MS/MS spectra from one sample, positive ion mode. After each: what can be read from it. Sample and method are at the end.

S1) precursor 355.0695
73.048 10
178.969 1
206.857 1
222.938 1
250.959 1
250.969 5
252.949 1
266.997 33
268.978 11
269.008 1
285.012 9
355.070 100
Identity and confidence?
Likely siloxane background ion. Estimated probability 0.95. tR 3.1 min.

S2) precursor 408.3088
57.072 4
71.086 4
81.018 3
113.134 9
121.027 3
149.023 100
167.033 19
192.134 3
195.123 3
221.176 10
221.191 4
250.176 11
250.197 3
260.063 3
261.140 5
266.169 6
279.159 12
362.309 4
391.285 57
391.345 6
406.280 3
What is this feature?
Ion C24H42NO4+, likely [M+NH4]+ of C24H38O4; structure open. Class: Benzene and substituted derivatives. Estimated probability 0.87. tR 3.1 min.
Candidates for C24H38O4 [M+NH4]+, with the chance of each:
- Bis(2-ethylhexyl) terephthalate, CCCCC(CC)COC(=O)c1ccc(C(=O)OCC(CC)CCCC)cc1, p=0.30
- bis(2-ethylhexyl) benzene-1,3-dicarboxylate, CCCCC(CC)COC(=O)c1cccc(C(=O)OCC(CC)CCCC)c1, p=0.09
- dioctyl benzene-1,4-dicarboxylate, CCCCCCCCOC(=O)c1ccc(C(=O)OCCCCCCCC)cc1, p=0.06
- bis(6-methylheptyl) benzene-1,3-dicarboxylate, CC(C)CCCCCOC(=O)c1cccc(C(=O)OCCCCCC(C)C)c1, p=0.04
- dioctyl benzene-1,3-dicarboxylate, CCCCCCCCOC(=O)c1cccc(C(=O)OCCCCCCCC)c1, p=0.04
- none of these, p=0.47
Peak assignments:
- 391.285 C24H39O4+ (NH3 lost)
- 279.159 C16H23O4+
- 221.176 C11H25O4+
- 149.023 C8H5O3+

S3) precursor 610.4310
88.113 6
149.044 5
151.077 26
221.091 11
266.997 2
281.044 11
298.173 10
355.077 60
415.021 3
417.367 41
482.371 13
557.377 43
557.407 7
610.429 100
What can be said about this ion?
Ion formula C34H60NO8+; adduct and structure open. A better scan would help confirm this. tR 3.2 min.

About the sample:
Run type: pooled QC
Project: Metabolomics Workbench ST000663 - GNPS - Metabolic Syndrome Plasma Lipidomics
Keywords: Metabolomics Workbench, ST000663, MS analysis
